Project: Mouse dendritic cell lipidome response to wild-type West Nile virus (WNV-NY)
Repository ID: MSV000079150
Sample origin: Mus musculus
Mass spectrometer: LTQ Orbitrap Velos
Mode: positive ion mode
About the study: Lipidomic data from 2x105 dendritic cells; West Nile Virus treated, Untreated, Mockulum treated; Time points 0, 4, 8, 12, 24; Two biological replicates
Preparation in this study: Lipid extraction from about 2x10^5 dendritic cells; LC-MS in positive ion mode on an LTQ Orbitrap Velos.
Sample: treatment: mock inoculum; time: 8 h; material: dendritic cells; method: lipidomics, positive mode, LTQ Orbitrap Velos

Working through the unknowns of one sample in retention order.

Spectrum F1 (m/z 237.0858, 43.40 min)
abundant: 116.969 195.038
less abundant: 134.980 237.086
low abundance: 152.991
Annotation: Likely calcium adduct ion: CaC8H21O3S+.

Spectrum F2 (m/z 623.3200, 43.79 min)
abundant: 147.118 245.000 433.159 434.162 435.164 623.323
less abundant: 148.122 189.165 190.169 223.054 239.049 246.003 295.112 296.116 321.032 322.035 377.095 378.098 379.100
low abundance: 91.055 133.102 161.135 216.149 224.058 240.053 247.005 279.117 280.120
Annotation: Best ion formula, uncertain: C33H51O7P2+. The selected precursor is its M+2 isotope peak.

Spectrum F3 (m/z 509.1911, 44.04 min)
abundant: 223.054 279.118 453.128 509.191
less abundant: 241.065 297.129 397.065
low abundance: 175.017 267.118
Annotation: Reads as metal adduct ion.

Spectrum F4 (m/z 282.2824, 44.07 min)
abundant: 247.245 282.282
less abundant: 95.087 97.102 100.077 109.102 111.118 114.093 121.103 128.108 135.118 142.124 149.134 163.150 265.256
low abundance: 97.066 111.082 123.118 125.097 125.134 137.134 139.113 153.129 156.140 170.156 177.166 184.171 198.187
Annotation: A weak lead: FA 18:1 amide, C18H35NO, [M+H]+.
Assigned peaks: 282.282: C18H36NO+ (precursor); 265.256: C18H33O+ loss of NH3; 247.245: C18H31+ loss of H2O + NH3; 198.187: C12H24NO+ loss of C6H12; 184.171: C11H22NO+ loss of C7H14; 170.156: C10H20NO+; 156.140: C9H18NO+; 153.129: C10H17O+; 149.134: C11H17+; 142.124: C8H16NO+; 139.113: C9H15O+; 137.134: C10H17+; 135.118: C10H15+; 128.108: C7H14NO+; 125.134: C9H17+; 125.097: C8H13O+; 123.118: C9H15+; 121.103: C9H13+; 114.093: C6H12NO+; 111.118: C8H15+; 111.082: C7H11O+; 109.102: C8H13+; 100.077: C5H10NO+; 97.102: C7H13+; 97.066: C6H9O+; 95.087: C7H11+

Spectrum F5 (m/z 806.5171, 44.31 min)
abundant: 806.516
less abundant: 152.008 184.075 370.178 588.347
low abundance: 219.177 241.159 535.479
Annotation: Tentatively CC(C)Cc1cc(Cn2c(=O)n(Cc3cc(CC(C)C)c(O)c(C(C)(C)C)c3)c(=O)n(Cc3cc(CC(C)C)c(O)c(C(C)(C)C)c3)c2=O)cc(C(C)(C)C)c1O or a related isomer (C48H69N3O6, [M+Na]+).
Ranked candidates for C48H69N3O6 [M+Na]+: Irganox 3114, CC(C)(C)c1cc(Cn2c(=O)n(Cc3cc(C(C)(C)C)c(O)c(C(C)(C)C)c3)c(=O)n(Cc3cc(C(C)(C)C)c(O)c(C(C)(C)C)c3)c2=O)cc(C(C)(C)C)c1O (0.30); CC(C)Cc1cc(Cn2c(=O)n(Cc3cc(CC(C)C)c(O)c(C(C)(C)C)c3)c(=O)n(Cc3cc(CC(C)C)c(O)c(C(C)(C)C)c3)c2=O)cc(C(C)(C)C)c1O (0.03); not listed (0.67)
Assigned peaks: 806.516: C48H69N3NaO6+ (precursor); 219.177: C15H23O+; 152.008: C3H3N3NaO3+

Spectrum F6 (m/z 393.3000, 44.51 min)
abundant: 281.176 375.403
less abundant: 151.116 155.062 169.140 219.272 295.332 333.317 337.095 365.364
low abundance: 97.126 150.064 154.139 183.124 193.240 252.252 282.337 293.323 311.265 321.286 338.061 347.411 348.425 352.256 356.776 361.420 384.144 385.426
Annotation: Best ion formula, uncertain: C22H42NaO4+. Another ion of the same compound would help confirm this.

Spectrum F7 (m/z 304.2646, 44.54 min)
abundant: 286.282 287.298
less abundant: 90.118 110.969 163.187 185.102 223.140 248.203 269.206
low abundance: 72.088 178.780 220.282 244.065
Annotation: Ion formula C18H35NNaO+; adduct and structure open. Another ion of the same compound would help confirm this. Some main peaks are unassigned, so the spectrum may be mixed.

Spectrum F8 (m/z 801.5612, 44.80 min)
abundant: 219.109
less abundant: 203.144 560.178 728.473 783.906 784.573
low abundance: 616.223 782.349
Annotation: Best ion formula, uncertain: C48H73N4O6+. Another ion of the same compound would help confirm this.
Assigned peaks: 728.473: C44H62N3O6+ loss of C4H11N; 219.109: C7H15N4O4+; 203.144: C14H19O+

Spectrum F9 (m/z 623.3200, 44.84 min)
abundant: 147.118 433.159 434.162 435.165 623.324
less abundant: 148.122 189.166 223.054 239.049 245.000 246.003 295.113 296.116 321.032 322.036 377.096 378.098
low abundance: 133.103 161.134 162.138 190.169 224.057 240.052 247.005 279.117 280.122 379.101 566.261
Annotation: Best ion formula, uncertain: C33H51O7P2+. The selected precursor is its M+2 isotope peak.

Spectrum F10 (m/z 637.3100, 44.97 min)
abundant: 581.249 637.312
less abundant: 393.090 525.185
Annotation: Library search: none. Tentative formulas, best first: C29H49O15+ (100% of fragment height). Losses from the precursor: C4H8 to 581.249.

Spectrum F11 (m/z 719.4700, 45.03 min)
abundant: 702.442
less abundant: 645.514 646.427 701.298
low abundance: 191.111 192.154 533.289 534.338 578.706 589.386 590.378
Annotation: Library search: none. Tentative formulas, best first: C36H67N2O12+ (69% of fragment height). Losses from the precursor: NH3 to 702.442.

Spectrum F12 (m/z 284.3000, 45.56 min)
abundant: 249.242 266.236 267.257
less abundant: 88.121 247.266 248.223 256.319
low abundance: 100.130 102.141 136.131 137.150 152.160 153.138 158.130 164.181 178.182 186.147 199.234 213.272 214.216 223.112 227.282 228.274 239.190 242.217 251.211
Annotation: Best ion formula, uncertain: C18H38NO+. This scan alone may not settle the call. Some main peaks are unassigned, so the spectrum may be mixed.

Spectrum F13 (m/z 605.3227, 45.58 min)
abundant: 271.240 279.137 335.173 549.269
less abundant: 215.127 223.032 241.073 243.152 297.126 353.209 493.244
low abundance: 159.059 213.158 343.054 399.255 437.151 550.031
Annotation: Ion formula C33H51O6P2+; adduct and structure open. This scan alone may not settle the call.

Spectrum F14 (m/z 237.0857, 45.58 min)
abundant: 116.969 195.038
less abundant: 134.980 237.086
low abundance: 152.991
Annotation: Likely calcium adduct ion: CaC8H21O3S+.

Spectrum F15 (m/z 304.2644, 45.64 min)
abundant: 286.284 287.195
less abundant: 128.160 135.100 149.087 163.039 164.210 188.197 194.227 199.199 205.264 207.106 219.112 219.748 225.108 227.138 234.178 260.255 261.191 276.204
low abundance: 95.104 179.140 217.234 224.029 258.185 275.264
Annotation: Ion formula C18H35NNaO+; adduct and structure open. Another ion of the same compound would help confirm this. Some main peaks are unassigned, so the spectrum may be mixed.

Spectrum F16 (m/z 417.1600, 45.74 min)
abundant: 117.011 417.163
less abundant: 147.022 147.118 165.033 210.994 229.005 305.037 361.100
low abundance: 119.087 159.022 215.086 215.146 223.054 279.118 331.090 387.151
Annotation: Tentatively CC(C)(C)c1ccc(OP2OCC3(COP(O)OC3)CO2)c(C(C)(C)C)c1 or a related isomer (C19H30O6P2, [M+H]+).
Ranked candidates for C19H30O6P2 [M+H]+: CC(C)(C)c1ccc(OP2OCC3(COP(O)OC3)CO2)c(C(C)(C)C)c1 (0.35); CC(C)(C)c1cccc(C(C)(C)C)c1OP1OCC2(COP(O)OC2)CO1 (in silico) (0.03); not listed (0.62)
Assigned peaks: 417.163: C19H31O6P2+ (precursor); 361.100: C15H23O6P2+ loss of C4H8; 331.090: C14H21O5P2+ loss of C5H10O; 305.037: C11H15O6P2+; 229.005: C5H11O6P2+; 210.994: C5H9O5P2+; 159.022: C6H8O3P+; 147.118: C11H15+; 147.022: C5H8O3P+

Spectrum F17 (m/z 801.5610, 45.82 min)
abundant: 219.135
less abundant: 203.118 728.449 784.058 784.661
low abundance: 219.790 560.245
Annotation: Best ion formula, uncertain: C48H73N4O6+. Another ion of the same compound would help confirm this.
Assigned peaks: 219.135: C9H19N2O4+

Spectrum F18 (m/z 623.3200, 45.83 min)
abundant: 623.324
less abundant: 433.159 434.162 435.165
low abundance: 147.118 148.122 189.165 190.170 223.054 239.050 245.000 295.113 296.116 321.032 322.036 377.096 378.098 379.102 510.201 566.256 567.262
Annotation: Best ion formula, uncertain: C33H51O7P2+. The selected precursor is its M+2 isotope peak.

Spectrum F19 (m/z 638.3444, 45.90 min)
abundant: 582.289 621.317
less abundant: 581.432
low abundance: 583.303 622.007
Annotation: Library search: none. Tentative formulas, best first: C29H52NO14+ (81% of fragment height). Losses from the precursor: NH3 to 621.317.
